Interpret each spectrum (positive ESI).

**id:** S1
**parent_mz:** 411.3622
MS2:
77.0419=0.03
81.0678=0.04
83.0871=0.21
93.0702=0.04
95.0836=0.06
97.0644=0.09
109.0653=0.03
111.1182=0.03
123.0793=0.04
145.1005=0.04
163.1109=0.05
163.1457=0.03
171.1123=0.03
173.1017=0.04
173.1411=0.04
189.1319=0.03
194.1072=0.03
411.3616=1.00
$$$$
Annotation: Fragments with one fitting formula: 111.1182 C8H15+, 109.0653 C7H9O+, 93.0702 C7H9+. Elutes at 9.0 min.

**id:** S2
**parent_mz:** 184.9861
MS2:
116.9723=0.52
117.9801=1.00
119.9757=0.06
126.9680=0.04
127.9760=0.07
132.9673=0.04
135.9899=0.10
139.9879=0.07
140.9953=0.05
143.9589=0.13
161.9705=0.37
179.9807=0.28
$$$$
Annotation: Reads as inorganic or metal-containing ion. Confidence 0.80. Elutes at 10.2 min.

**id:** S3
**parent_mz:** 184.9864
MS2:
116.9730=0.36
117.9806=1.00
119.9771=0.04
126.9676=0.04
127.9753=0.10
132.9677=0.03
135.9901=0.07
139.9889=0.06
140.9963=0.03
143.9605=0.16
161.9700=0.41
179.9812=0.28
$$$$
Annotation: Reads as inorganic or metal-containing ion. Confidence 0.80. Elutes at 10.2 min.

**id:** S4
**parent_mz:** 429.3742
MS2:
81.0716=0.03
135.0806=0.04 C9H11O+
149.0954=0.04
163.1103=0.12
165.0912=0.76 C10H13O2+
166.0943=0.04
167.0714=0.05
175.1091=0.03
177.0929=0.06 C11H13O2+
191.1037=0.08
201.1319=0.03
205.1207=0.04
219.1427=0.05
275.1996=0.05
303.2389=0.04
401.3398=0.04
427.4024=0.04
429.3724=1.00 C29H49O2+ (precursor)
$$$$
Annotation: Composition C29H49O2+; not identified further. A better scan would help confirm this. Confidence 0.96. Elutes at 8.8 min.

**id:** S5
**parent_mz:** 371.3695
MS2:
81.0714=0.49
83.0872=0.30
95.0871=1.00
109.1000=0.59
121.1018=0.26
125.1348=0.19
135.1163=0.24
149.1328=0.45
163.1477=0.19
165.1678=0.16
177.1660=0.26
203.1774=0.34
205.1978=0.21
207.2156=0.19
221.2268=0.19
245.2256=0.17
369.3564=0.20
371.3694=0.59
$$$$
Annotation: Tentative composition C27H47+. A better scan would help confirm this. Elutes at 9.4 min.

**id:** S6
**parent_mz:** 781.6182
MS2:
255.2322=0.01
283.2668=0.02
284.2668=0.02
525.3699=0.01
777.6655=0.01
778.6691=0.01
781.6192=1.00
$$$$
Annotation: Tentative composition C44H86NaO9+. A better scan would help confirm this. Elutes at 9.6 min.

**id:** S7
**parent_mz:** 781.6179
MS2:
256.2307=0.01
283.2652=0.02 C18H35O2+
284.2692=0.01
311.2976=0.01 C20H39O2+
731.3893=0.01
778.6688=0.01
781.6183=1.00 C44H86NaO9+ (precursor)
$$$$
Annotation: Ion C44H86NaO9+, likely [M+Na]+ of C44H86O9; structure open. A better scan would help confirm this. Confidence 0.71. Elutes at 9.6 min.
Candidates for C44H86O9 [M+Na]+, with the chance of each: CCCCCCCCCCCCCCCC(=O)OCCOCCOCCOCCOCCOCCOC(=O)CCCCCCCCCCCCCCC 17% | none of these 83%

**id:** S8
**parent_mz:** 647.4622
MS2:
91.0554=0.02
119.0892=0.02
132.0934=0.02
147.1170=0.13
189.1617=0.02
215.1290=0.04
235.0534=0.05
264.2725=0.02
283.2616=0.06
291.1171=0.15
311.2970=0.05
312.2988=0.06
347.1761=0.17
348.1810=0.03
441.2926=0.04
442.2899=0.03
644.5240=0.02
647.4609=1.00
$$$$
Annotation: Composition C42H64O3P+; not identified further. A better scan would help confirm this. Elutes at 8.9 min.

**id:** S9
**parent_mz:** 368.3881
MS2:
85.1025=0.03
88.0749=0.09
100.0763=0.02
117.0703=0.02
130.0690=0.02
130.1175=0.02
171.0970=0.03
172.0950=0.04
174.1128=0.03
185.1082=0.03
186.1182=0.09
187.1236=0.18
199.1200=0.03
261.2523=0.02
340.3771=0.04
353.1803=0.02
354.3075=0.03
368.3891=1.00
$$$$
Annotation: Tentative composition C24H50NO+. A better scan would help confirm this. Elutes at 8.8 min.

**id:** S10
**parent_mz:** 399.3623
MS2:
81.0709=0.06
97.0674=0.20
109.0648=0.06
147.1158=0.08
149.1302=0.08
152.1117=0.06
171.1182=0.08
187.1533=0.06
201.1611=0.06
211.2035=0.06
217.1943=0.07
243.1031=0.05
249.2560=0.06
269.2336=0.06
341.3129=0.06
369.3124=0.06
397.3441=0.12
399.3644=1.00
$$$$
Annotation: Composition C28H47O+; not identified further. A better scan would help confirm this. Elutes at 8.9 min.

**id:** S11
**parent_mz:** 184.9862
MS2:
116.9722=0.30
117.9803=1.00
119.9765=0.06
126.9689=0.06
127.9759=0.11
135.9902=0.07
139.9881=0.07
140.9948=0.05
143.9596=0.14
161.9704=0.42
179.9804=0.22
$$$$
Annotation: Reads as inorganic or metal-containing ion. Confidence 0.80. Elutes at 10.2 min.

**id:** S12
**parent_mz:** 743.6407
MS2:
283.2633=0.88 C18H35O2+
284.2652=0.22
311.2948=1.00 C20H39O2+
312.2985=0.15
$$$$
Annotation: Tentative composition C44H87O8+. Confidence 0.68. Elutes at 8.9 min.
Candidates for C44H86O8 [M+H]+, with the chance of each: CCCCCCCCCCCCCCCCCC(=O)OCCOCCOCCOCCOCCOC(=O)CCCCCCCCCCCCCCC 45% | none of these 55%

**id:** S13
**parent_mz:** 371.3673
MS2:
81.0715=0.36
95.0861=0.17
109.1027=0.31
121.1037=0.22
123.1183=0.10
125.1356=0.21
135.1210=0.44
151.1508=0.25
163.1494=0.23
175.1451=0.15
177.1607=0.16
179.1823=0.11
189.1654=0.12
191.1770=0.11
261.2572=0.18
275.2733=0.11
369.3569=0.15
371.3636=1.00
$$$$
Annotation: Fragments with one fitting formula: 163.1494 C12H19+, 123.1183 C9H15+, 95.0861 C7H11+. Elutes at 9.4 min.

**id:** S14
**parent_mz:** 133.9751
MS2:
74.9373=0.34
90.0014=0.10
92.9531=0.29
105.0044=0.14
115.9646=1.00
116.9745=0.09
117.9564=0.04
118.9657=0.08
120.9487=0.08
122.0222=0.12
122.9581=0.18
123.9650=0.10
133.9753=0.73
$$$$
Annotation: Reads as inorganic or metal-containing ion. Confidence 0.80. Elutes at 10.2 min.

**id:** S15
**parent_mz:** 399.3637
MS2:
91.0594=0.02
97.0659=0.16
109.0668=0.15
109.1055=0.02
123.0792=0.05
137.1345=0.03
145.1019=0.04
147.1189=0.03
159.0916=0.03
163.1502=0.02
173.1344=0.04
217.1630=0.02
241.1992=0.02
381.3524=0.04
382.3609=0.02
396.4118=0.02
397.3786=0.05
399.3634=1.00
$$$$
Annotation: Composition C28H47O+; not identified further. Elutes at 8.9 min.

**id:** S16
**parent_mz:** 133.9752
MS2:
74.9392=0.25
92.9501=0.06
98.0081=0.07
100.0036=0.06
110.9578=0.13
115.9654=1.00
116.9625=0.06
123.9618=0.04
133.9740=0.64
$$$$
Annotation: Reads as inorganic or metal-containing ion. Confidence 0.80. Elutes at 10.2 min.

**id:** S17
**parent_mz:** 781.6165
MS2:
283.2639=0.02 C18H35O2+
284.2686=0.01
525.3764=0.01 C28H54NaO7+
777.6660=0.01
781.6176=1.00 C44H86NaO9+ (precursor)
$$$$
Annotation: Ion C44H86NaO9+, likely [M+Na]+ of C44H86O9; structure open. A better scan would help confirm this. Confidence 0.72. Elutes at 9.6 min.
Candidates for C44H86O9 [M+Na]+, with the chance of each: CCCCCCCCCCCCCCCC(=O)OCCOCCOCCOCCOCCOCCOC(=O)CCCCCCCCCCCCCCC 20% | none of these 80%

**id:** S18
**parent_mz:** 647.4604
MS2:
147.1171=0.26 C11H15+
189.1646=0.06 C14H21+
235.0528=0.15 C12H12O3P+
236.0583=0.02
283.2636=0.05
291.1156=0.27 C16H20O3P+
292.1222=0.02
311.2927=0.04
312.2961=0.05
347.1777=0.30 C20H28O3P+
348.1797=0.05
349.1901=0.02
403.2438=0.03 C24H36O3P+
423.2039=0.02
441.2935=0.11
442.3009=0.03
591.3744=0.02
647.4593=1.00 C42H64O3P+ (precursor)
$$$$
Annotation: Tentatively Irgafos 168, CC(C)(C)c1ccc(OP(Oc2ccc(C(C)(C)C)cc2C(C)(C)C)Oc2ccc(C(C)(C)C)cc2C(C)(C)C)c(C(C)(C)C)c1 (C42H63O3P, [M+H]+). Class: Benzene and substituted derivatives. Confidence 0.66. Elutes at 8.9 min.
Candidates for C42H63O3P [M+H]+, with the chance of each: Irgafos 168, CC(C)(C)c1ccc(OP(Oc2ccc(C(C)(C)C)cc2C(C)(C)C)Oc2ccc(C(C)(C)C)cc2C(C)(C)C)c(C(C)(C)C)c1 66% | tris[2-tert-butyl-4-(2-methylpropyl)phenyl] phosphite, CC(C)Cc1ccc(OP(Oc2ccc(CC(C)C)cc2C(C)(C)C)Oc2ccc(CC(C)C)cc2C(C)(C)C)c(C(C)(C)C)c1 3% | none of these 31%

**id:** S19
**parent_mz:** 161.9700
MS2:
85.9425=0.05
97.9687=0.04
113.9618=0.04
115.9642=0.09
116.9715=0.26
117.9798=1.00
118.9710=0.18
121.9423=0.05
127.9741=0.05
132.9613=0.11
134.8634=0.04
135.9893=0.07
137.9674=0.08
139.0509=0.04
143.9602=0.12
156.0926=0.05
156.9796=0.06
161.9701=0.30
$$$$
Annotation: Reads as inorganic or metal-containing ion. Confidence 0.80. Elutes at 10.2 min.

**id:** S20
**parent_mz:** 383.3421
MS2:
113.0723=0.03
144.0784=0.02
158.0821=0.02
160.0976=0.04
171.0907=0.08
172.1005=0.06 C11H12N2+•
173.1070=0.17
174.1095=0.04
185.1062=0.04
186.1154=0.12 C12H14N2+•
187.1240=0.37 C12H15N2+ (C14H28 lost)
188.1345=0.02
199.1223=0.11
214.1630=0.02
283.2202=0.03
368.3167=0.05
381.3197=0.02
383.3434=1.00 C26H43N2+ (precursor)
$$$$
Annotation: Tentative composition C26H43N2+. A better scan would help confirm this. Confidence 0.78. Elutes at 9.2 min.

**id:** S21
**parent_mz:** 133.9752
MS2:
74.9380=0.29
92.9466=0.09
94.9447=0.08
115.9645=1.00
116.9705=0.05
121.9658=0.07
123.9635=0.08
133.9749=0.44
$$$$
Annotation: Reads as inorganic or metal-containing ion. Confidence 0.80. Elutes at 10.2 min.

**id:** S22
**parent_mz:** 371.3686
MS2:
81.0704=1.00 C6H9+
83.0888=0.26
95.0854=0.29 C7H11+
97.1026=0.47 C7H13+
109.1017=0.79 C8H13+
111.1162=0.32
123.1175=0.39 C9H15+
135.1148=0.70
149.1321=0.65
163.1497=0.38 C12H19+
177.1644=0.47 C13H21+ (C14H26 lost)
191.1836=0.35
203.1803=0.33 C15H23+ (C12H24 lost)
217.1969=0.27 C16H25+ (C11H22 lost)
231.2138=0.38
247.2449=0.31
261.2665=0.36
371.3684=0.95 C27H47+ (precursor)
$$$$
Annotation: Composition C27H47+; not identified further. A better scan would help confirm this. Confidence 0.97. Elutes at 9.4 min.

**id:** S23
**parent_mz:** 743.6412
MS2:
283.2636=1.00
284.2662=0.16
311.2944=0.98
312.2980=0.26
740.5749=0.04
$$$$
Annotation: Tentative composition C44H87O8+. This ion alone may not settle the call. Elutes at 8.9 min.

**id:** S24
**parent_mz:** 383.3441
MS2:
142.0551=0.02
157.0777=0.04 C10H9N2+
159.0883=0.02
160.0986=0.03
169.0816=0.02
172.0998=0.13 C11H12N2+•
173.1068=0.12
174.1072=0.02
186.1175=0.09
187.1239=0.34 C12H15N2+ (C14H28 lost)
188.1257=0.12
213.1403=0.08 C14H17N2+ (C12H26 lost)
241.9585=0.03
242.1781=0.02
321.3149=0.03
365.2957=0.02
368.2929=0.02
383.3427=1.00 C26H43N2+ (precursor)
$$$$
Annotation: Tentative composition C26H43N2+. A better scan would help confirm this. Confidence 0.78. Elutes at 9.2 min.

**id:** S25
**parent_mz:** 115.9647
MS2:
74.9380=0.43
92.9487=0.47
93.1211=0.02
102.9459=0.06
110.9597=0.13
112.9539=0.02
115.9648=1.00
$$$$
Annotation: Reads as inorganic or metal-containing ion. Confidence 0.80. Elutes at 10.2 min.

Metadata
Source: Homo sapiens
Instrument: maXis
Sample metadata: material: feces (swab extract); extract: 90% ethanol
Data set: AMG 500 09202016
Accession: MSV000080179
